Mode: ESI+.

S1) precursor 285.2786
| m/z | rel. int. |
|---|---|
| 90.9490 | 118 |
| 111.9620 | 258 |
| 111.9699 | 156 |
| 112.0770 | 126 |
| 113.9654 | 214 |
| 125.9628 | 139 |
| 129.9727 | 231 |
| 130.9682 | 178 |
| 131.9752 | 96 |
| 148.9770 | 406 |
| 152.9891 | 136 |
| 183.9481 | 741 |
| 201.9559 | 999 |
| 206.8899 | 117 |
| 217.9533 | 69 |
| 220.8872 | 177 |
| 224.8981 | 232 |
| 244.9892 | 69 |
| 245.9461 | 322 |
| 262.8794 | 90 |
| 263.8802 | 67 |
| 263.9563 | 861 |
The ion is C18H37O2+. A better scan would help confirm this. Much of the strong signal is not assigned to this ion. RT 0.5 min.

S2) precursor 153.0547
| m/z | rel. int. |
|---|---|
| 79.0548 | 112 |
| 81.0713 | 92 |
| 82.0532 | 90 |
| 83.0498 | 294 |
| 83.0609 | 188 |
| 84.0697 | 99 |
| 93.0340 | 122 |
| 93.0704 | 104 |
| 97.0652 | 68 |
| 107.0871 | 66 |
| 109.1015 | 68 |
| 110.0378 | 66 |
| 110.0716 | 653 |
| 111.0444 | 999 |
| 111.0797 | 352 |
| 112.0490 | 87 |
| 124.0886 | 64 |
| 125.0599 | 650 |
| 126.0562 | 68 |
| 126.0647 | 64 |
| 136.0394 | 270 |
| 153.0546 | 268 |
Precursor loses CO to 125.0599, C2H2O to 111.0444, C2H4O2 to 93.0340, C2H2O3 to 79.0548. Fragment formulas: 125.0599 C7H9O2+, 111.0444 C6H7O2+. C8H9O3+; most likely C8H8O3 as [M+H]+. No structure assigned. RT 0.2 min.
Chance of each structure for C8H8O3 [M+H]+: 0.23 Vanillin, COc1cc(C=O)ccc1O; 0.77 not listed

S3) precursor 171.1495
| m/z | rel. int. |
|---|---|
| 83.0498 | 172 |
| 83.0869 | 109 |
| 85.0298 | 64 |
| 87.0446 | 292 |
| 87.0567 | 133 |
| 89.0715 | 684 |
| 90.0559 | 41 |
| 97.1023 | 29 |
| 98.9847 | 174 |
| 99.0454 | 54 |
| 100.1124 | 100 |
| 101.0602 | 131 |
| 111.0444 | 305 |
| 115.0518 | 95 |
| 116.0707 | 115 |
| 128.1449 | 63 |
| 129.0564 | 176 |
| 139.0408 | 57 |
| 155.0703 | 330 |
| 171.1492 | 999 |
Best ion formula, uncertain: C9H19N2O+. RT 0.1 min.

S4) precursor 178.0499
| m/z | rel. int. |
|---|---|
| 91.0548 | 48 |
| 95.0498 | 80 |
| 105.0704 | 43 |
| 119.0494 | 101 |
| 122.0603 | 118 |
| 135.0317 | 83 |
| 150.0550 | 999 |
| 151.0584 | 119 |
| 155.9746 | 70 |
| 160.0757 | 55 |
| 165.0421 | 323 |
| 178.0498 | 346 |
Precursor loses CO to 150.0550. Assigned ions: 150.0550 C8H8NO2+, 122.0603 C7H8NO+, 119.0494 C8H7O+, 95.0498 C6H7O+. C9H8NO3+; most likely C9H7NO3 as [M+H]+. No structure assigned. RT 0.6 min.
Chance of each structure for C9H7NO3 [M+H]+: 0.18 5-Methoxyisatin, COc1ccc2c(c1)C(=O)C(=O)N2; 0.82 not listed

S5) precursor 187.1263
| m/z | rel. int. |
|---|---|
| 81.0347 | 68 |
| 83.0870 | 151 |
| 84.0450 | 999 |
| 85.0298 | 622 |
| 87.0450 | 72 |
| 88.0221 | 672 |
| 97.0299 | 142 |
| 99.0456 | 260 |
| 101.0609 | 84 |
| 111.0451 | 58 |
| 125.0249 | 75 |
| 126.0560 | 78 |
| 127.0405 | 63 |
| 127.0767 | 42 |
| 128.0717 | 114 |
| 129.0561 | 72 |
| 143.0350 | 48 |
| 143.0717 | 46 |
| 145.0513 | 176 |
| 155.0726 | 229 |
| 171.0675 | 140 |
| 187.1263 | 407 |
Best ion formula, uncertain: C9H19N2S+. The call may need more than this one scan. Much of the strong signal is not assigned to this ion. RT 0.2 min.

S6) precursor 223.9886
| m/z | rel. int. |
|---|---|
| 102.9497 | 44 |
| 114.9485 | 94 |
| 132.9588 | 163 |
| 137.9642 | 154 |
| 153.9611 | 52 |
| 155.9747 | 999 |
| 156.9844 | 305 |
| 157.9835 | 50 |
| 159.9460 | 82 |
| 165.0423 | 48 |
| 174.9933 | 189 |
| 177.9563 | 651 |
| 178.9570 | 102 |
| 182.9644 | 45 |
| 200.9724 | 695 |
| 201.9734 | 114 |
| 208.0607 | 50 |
Likely inorganic or metal-containing ion. RT 0.2 min.

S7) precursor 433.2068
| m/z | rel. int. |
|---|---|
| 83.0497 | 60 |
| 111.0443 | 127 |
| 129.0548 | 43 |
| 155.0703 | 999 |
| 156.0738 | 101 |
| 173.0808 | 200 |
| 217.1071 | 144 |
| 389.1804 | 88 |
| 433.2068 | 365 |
Main product ions: 217.1071 C10H17O5+, 173.0808 C8H13O4+, 155.0703 C8H11O3+, 111.0443 C6H7O2+. [M+H]+ of C20H32O10; best candidate, uncertain: 1,4,7,14,17,20-hexaoxacyclohexacosane-8,13,21,26-tetrone, O=C1CCCCC(=O)OCCOCCOC(=O)CCCCC(=O)OCCOCCO1. Likely class: Carboxylic acids and derivatives. RT 0.4 min.
Chance of each structure for C20H32O10 [M+H]+: 0.67 1,4,7,14,17,20-hexaoxacyclohexacosane-8,13,21,26-tetrone, O=C1CCCCC(=O)OCCOCCOC(=O)CCCCC(=O)OCCOCCO1; 0.33 not listed

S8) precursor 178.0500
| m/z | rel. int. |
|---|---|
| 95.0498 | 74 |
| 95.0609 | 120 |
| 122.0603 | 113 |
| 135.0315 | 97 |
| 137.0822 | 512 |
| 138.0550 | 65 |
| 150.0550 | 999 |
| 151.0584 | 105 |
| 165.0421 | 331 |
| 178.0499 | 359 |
Precursor loses CO to 150.0550. Peaks explained: 150.0550 C8H8NO2+, 122.0603 C7H8NO+, 95.0498 C6H7O+. Best ion formula, uncertain: C9H8NO3+. RT 0.1 min.
Chance of each structure: 0.09 5-Methoxyisatin, COc1ccc2c(c1)C(=O)C(=O)N2 as [M+H]+; 0.09 2-Hydroxy-7-methoxy-2H-1,4-benzoxazin-3(4H)-one, COc1ccc2c(c1)OC(O)C(=O)N2 as [M+H-H2O]+; 0.82 not listed

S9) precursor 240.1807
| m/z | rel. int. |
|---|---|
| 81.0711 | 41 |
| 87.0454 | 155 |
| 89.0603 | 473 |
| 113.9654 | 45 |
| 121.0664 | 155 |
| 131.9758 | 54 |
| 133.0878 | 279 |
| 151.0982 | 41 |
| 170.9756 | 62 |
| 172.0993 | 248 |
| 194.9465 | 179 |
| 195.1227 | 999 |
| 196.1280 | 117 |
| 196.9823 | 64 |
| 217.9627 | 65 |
Precursor loses C2H7N to 195.1227. [M+NH4]+ of C10H22O5; best candidate, uncertain: 3,6,9,12-Tetraoxatetradecan-1-ol, CCOCCOCCOCCOCCO. Likely class: Organooxygen compounds. A better scan would help confirm this. RT 0.6 min.
Chance of each structure for C10H22O5 [M+NH4]+: 0.68 3,6,9,12-Tetraoxatetradecan-1-ol, CCOCCOCCOCCOCCO; 0.32 not listed

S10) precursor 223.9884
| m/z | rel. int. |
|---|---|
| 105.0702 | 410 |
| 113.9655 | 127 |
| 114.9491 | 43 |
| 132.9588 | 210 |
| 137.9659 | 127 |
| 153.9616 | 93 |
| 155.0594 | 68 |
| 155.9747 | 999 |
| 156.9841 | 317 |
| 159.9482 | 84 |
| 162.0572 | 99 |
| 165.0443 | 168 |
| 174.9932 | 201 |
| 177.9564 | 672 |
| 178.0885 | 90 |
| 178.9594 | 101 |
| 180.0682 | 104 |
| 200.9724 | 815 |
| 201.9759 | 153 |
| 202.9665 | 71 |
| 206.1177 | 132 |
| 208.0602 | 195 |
Likely inorganic or metal-containing ion. RT 0.6 min.

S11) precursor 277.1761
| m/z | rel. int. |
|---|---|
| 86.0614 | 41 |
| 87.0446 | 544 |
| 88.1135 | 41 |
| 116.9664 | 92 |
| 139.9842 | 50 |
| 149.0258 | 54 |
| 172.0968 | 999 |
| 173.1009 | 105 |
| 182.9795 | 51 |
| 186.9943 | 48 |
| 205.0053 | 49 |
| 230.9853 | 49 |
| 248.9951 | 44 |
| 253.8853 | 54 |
Best ion formula, uncertain: C12H25N2O5+. The call may need more than this one scan. RT 0.5 min.

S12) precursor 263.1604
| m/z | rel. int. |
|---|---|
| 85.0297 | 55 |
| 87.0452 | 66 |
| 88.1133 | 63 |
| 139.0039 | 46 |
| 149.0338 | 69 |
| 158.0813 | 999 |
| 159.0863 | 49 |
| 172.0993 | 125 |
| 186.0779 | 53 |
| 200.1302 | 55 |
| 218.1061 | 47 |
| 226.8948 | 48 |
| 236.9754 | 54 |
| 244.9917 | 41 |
Best ion formula, uncertain: C11H23N2O5+. A better scan would help confirm this. RT 0.5 min.

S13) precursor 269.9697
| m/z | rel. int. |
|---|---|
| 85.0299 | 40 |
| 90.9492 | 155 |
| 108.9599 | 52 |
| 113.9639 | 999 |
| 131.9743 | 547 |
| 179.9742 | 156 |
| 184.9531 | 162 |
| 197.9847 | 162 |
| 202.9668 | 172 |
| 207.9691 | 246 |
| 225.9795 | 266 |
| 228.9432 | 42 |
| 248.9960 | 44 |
Likely inorganic or metal-containing ion. RT 0.6 min.

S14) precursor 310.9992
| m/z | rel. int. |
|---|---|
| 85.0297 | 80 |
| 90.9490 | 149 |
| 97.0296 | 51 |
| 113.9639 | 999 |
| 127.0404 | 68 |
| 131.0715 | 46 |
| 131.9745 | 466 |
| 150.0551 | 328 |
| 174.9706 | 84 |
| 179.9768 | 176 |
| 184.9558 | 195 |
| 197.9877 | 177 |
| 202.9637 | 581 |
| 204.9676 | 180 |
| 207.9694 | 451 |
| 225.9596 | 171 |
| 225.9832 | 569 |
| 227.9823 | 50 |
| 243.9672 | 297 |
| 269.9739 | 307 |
Likely inorganic or metal-containing ion. RT 0.6 min.

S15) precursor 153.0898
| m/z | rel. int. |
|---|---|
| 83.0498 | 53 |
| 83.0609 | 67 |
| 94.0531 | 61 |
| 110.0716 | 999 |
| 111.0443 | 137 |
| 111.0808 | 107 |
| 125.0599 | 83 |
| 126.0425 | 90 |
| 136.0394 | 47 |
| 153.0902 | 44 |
Precursor loses C3H6 to 111.0443. Peaks explained: 125.0599 C7H9O2+, 111.0808 C7H11O+, 111.0443 C6H7O2+, 83.0498 C5H7O+. C9H13O2+; most likely C9H12O2 as [M+H]+. No structure assigned. RT 0.3 min.

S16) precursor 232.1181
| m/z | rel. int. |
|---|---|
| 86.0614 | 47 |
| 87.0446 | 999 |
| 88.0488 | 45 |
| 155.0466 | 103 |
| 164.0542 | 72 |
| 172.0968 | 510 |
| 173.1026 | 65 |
Precursor loses C2H4O2 to 172.0968. Best ion formula, uncertain: C10H18NO5+. A better scan would help confirm this. RT 0.5 min.
Chance of each structure for C10H17NO5 [M+H]+: 0.14 2-[acetyl(2-acetyloxyethyl)amino]ethyl acetate, CC(=O)OCCN(CCOC(C)=O)C(C)=O; 0.86 not listed

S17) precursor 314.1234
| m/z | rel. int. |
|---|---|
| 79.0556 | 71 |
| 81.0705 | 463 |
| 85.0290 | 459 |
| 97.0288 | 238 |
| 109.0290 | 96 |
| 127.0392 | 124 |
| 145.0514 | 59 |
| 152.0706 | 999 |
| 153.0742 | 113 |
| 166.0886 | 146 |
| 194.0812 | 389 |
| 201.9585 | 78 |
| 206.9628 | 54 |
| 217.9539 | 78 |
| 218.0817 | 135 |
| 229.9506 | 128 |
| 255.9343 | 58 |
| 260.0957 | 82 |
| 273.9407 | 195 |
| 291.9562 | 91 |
Precursor loses C6H10O5 to 152.0706. Peaks explained: 194.0812 C10H12NO3+, 152.0706 C8H10NO2+, 85.0290 C4H5O2+, 81.0705 C6H9+. C14H20NO7+; most likely C14H19NO7 as [M+H]+. No structure assigned. RT 0.6 min.
Chance of each structure for C14H19NO7 [M+H]+: 0.20 O=C1C2CC=CCC2C(=O)N1C1OC(CO)C(O)C(O)C1O (in silico); 0.80 not listed

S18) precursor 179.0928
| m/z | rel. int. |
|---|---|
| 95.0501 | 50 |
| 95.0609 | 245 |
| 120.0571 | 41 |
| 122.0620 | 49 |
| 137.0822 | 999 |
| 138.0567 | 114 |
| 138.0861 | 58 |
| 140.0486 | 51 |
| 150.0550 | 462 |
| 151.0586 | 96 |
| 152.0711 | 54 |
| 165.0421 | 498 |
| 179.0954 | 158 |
Precursor loses C2H2O to 137.0822. Peaks explained: 137.0822 C6H9N4+, 95.0609 C5H7N2+. Best ion formula, uncertain: C8H11N4O+. RT 0.3 min.

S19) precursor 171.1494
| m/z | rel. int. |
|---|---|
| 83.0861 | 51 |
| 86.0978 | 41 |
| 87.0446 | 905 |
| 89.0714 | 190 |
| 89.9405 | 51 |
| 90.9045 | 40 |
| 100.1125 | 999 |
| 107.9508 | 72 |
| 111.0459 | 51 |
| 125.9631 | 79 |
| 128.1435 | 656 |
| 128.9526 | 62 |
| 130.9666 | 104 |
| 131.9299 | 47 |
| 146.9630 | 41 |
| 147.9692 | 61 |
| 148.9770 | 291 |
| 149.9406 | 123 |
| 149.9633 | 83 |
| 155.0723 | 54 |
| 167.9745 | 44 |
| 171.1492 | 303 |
Precursor loses HNCO to 128.1435. Peaks explained: 128.1435 C8H18N+, 100.1125 C6H14N+, 89.0714 C3H9N2O+. C9H19N2O+; most likely C9H18N2O as [M+H]+. No structure assigned. RT 0.5 min.

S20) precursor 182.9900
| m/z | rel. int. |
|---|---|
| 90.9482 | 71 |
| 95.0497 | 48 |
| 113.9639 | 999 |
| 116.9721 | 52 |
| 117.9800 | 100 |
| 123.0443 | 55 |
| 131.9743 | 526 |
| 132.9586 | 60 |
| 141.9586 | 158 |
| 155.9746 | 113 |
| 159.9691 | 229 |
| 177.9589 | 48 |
Likely inorganic or metal-containing ion. RT 0.2 min.

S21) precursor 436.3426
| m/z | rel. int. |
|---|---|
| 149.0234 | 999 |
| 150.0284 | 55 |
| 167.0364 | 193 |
C26H46NO4+; most likely C26H42O4 as [M+NH4]+. No structure assigned. Likely class: Benzene and substituted derivatives. RT 0.6 min.
Chance of each structure for C26H42O4 [M+NH4]+: 0.10 Dinonyl phthalate, CCCCCCCCCOC(=O)c1ccccc1C(=O)OCCCCCCCCC; 0.03 dinonan-2-yl benzene-1,3-dicarboxylate, CCCCCCCC(C)OC(=O)c1cccc(C(=O)OC(C)CCCCCCC)c1; 0.03 Di(2,6-dimethyl-4-heptyl) phthalate, CC(C)CC(CC(C)C)OC(=O)c1ccccc1C(=O)OC(CC(C)C)CC(C)C; 0.84 not listed

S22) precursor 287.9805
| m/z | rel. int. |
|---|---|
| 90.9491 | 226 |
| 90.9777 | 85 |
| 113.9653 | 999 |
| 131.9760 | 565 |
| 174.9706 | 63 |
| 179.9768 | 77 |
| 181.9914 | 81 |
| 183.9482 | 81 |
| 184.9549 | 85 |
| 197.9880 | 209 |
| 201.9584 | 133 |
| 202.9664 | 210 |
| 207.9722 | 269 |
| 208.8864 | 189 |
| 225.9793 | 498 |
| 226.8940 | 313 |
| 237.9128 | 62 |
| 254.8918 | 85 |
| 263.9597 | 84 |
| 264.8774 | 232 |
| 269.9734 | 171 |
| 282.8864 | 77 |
Likely inorganic or metal-containing ion. RT 0.6 min.

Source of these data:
Organism or sample type: Zea mays
Instrument: Q-Exactive
Study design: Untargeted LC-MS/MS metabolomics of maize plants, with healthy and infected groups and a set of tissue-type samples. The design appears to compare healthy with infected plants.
Method: Q-Exactive LC-MS/MS
Health: healthy
Project: 3D-Maize I
